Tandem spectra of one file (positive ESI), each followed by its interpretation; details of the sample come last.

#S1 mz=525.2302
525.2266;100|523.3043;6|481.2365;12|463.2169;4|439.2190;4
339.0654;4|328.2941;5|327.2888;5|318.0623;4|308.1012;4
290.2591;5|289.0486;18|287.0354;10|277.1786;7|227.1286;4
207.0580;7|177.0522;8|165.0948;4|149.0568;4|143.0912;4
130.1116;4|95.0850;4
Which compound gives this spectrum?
Best ion formula, uncertain: C24H38NaO11+. This scan alone may not settle the call. RT = 3.2 min

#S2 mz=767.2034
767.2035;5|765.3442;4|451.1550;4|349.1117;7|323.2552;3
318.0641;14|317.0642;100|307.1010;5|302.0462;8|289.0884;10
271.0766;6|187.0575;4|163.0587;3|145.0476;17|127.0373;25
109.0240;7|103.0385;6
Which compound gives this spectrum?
C34H39O20+; most likely C34H38O20 as [M+H]+. No structure assigned. RT = 3.3 min.
Fragment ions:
m/z 767.2035 C34H39O20+ precursor
m/z 349.1117 C14H21O10+
m/z 317.0642 C16H13O7+
m/z 307.1010 C12H19O9+
m/z 289.0884 C12H17O8+
m/z 271.0766 C19H11O2+
m/z 145.0476 C6H9O4+
m/z 127.0373 C6H7O3+
m/z 103.0385 C4H7O3+
Chance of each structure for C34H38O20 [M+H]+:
COc1cc(-c2oc3cc(O)cc(O)c3c(=O)c2OC2OC(COC(=O)CC(C)(O)CC(=O)O)C(O)C(O)C2OC2OC(C)C(=O)C(O)C2O)ccc1O (in silico) 0.11
other 0.89

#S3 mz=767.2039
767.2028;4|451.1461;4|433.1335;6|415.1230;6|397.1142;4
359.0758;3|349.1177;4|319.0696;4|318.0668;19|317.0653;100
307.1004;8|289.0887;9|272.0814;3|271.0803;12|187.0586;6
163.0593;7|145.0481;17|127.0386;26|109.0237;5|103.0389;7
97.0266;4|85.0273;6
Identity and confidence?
C34H39O20+; most likely C34H38O20 as [M+H]+. No structure assigned. RT = 3.3 min.
Fragment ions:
m/z 767.2028 C34H39O20+ precursor
m/z 433.1335 C18H25O12+
m/z 415.1230 C18H23O11+
m/z 349.1177 C25H17O2+
m/z 317.0653 C16H13O7+
m/z 307.1004 C12H19O9+
m/z 289.0887 C12H17O8+
m/z 271.0803 C12H15O7+
m/z 187.0586 C8H11O5+
m/z 163.0593 C6H11O5+
m/z 145.0481 C6H9O4+
m/z 127.0386 C6H7O3+
m/z 103.0389 C4H7O3+
m/z 97.0266 C5H5O2+
m/z 85.0273 C4H5O2+
Chance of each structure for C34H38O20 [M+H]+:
COc1cc(-c2oc3cc(O)cc(O)c3c(=O)c2OC2OC(COC(=O)CC(C)(O)CC(=O)O)C(O)C(O)C2OC2OC(C)C(=O)C(O)C2O)ccc1O (in silico) 0.11
other 0.89

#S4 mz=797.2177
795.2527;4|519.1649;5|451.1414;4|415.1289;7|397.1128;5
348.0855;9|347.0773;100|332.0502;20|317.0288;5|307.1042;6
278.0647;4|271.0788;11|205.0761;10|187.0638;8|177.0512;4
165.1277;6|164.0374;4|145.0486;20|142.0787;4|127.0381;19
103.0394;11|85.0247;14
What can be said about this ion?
C35H41O21+; most likely C35H40O21 as [M+H]+. No structure assigned. This scan alone may not settle the call. RT = 3.3 min.
Fragment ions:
m/z 415.1289 C29H19O3+
m/z 397.1128 C18H21O10+
m/z 317.0288 C15H9O8+
m/z 307.1042 C12H19O9+
m/z 271.0788 C12H15O7+
m/z 165.1277 C11H17O+
m/z 145.0486 C6H9O4+
m/z 127.0381 C6H7O3+
m/z 103.0394 C4H7O3+

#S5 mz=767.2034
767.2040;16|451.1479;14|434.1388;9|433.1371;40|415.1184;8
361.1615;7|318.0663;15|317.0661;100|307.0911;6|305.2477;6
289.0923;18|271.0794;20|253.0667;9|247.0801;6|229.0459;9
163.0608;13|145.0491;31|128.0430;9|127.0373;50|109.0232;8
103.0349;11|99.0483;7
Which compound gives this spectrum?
C34H39O20+; most likely C34H38O20 as [M+H]+. No structure assigned. RT = 3.3 min.
Fragment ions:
m/z 767.2040 C34H39O20+ precursor
m/z 451.1479 C18H27O13+
m/z 433.1371 C18H25O12+
m/z 361.1615 C20H25O6+
m/z 317.0661 C16H13O7+
m/z 289.0923 C12H17O8+
m/z 271.0794 C12H15O7+
m/z 247.0801 C10H15O7+
m/z 163.0608 C6H11O5+
m/z 145.0491 C6H9O4+
m/z 127.0373 C6H7O3+
Chance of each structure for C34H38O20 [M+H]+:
COc1cc(-c2oc3cc(O)cc(O)c3c(=O)c2OC2OC(COC(=O)CC(C)(O)CC(=O)O)C(O)C(O)C2OC2OC(C)C(=O)C(O)C2O)ccc1O (in silico) 0.11
other 0.89

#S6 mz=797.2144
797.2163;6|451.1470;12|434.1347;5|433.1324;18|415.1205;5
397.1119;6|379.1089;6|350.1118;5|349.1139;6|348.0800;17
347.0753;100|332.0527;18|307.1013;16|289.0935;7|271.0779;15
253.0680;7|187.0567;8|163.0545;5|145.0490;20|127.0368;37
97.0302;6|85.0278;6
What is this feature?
C35H41O21+; most likely C35H40O21 as [M+H]+. No structure assigned. RT = 3.4 min.
Fragment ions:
m/z 797.2163 C35H41O21+ precursor
m/z 451.1470 C18H27O13+
m/z 433.1324 C18H25O12+
m/z 397.1119 C18H21O10+
m/z 349.1139 C14H21O10+
m/z 347.0753 C17H15O8+
m/z 307.1013 C12H19O9+
m/z 289.0935 C12H17O8+
m/z 271.0779 C12H15O7+
m/z 253.0680 C12H13O6+
m/z 163.0545 C13H7+
m/z 145.0490 C6H9O4+
m/z 127.0368 C6H7O3+
m/z 85.0278 C4H5O2+

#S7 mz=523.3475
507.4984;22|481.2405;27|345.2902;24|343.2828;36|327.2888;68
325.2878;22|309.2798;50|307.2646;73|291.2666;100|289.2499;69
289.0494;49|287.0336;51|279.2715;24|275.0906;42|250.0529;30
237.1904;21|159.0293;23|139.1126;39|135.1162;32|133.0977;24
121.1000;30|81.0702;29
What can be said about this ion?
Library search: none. No confident formula. Mass differences fit C6H12O6 to 343.2828. By mass alone: 139.1126 C9H15O+, 81.0702 C6H9+. RT = 3.4 min

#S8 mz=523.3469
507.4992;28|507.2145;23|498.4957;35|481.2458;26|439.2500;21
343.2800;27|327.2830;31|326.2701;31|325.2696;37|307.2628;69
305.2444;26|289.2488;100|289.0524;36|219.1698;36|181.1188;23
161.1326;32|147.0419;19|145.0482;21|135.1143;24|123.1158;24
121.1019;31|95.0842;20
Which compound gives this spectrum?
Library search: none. No confident formula. Mass differences fit C6H12O6 to 343.2800. By mass alone: 121.1019 C9H13+. RT = 3.4 min

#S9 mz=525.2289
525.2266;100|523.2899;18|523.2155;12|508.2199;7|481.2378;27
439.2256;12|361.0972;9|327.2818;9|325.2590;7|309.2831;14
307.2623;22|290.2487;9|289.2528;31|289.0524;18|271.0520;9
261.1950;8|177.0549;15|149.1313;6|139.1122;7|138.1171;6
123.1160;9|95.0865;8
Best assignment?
Best ion formula, uncertain: C24H38NaO11+. This scan alone may not settle the call. RT = 3.4 min.
Fragment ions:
m/z 525.2266 C24H38NaO11+ precursor
m/z 481.2378 C23H38NaO9+ (CO2 lost)
m/z 439.2256 C21H36NaO8+ (C3H2O3 lost)
m/z 289.2528 C20H33O+
m/z 177.0549 C10H9O3+
m/z 149.1313 C11H17+
m/z 139.1122 C9H15O+
m/z 123.1160 C9H15+
m/z 95.0865 C7H11+

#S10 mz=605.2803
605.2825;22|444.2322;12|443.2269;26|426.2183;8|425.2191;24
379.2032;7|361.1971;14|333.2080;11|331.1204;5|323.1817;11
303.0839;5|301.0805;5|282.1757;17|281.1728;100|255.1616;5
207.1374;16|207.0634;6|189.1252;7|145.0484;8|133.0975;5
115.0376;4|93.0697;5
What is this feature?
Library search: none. Candidate ion formulas, none certain: C29H41N4O10+ (score 0.16, explains 100%). Mass differences fit C6H10O5 to 443.2269, C6H12O6 to 425.2191, C12H20O10 to 281.1728. RT = 3.4 min

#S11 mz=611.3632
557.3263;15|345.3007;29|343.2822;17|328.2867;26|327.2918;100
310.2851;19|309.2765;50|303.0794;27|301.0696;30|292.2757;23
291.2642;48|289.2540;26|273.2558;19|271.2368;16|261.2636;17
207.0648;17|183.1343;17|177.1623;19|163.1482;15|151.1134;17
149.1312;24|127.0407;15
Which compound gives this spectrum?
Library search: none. No confident formula. By mass alone: 163.1482 C12H19+. RT = 3.4 min

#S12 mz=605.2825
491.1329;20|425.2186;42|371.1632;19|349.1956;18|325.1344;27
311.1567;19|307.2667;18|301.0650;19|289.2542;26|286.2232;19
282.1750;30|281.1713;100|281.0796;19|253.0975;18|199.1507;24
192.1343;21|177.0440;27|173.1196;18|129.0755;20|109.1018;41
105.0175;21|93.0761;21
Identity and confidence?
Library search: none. No confident formula. Mass differences fit C6H12O6 to 425.2186. By mass alone: 109.1018 C8H13+, 105.0175 C3H5O4+. RT = 3.4 min

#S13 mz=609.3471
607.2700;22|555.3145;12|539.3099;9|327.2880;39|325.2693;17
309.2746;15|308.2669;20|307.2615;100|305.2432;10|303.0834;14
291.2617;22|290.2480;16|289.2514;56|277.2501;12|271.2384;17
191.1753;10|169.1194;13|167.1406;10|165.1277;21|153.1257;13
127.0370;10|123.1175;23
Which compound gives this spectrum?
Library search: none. No confident formula. Mass differences fit 3 H2O to 555.3145. By mass alone: 123.1175 C9H15+. RT = 3.4 min

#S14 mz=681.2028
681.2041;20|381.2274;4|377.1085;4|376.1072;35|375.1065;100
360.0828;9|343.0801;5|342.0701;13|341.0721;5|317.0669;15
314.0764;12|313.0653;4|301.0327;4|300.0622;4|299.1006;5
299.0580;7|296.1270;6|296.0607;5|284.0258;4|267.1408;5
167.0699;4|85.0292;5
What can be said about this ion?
C31H37O17+; most likely C31H36O17 as [M+H]+. No structure assigned. RT = 3.4 min.
Fragment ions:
m/z 681.2041 C31H37O17+ precursor
m/z 375.1065 C19H19O8+
m/z 343.0801 C18H15O7+
m/z 341.0721 C11H17O12+
m/z 299.0580 C9H15O11+
m/z 267.1408 C11H23O7+
m/z 167.0699 C9H11O3+
m/z 85.0292 C4H5O2+

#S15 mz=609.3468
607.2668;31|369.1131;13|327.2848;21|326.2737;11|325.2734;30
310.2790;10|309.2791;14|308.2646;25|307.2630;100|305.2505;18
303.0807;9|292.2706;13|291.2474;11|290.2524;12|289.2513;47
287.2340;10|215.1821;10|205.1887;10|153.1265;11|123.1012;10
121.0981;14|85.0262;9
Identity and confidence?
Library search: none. No confident formula. RT = 3.5 min

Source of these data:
Species: Citrus sinensis
Mass spectrometer: maXis 4G
Material: leaf
Extract: ethanol (100%)
Dataset: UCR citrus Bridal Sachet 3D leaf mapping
Keywords: citrus, orange, HLB, greening, leaf
Accession: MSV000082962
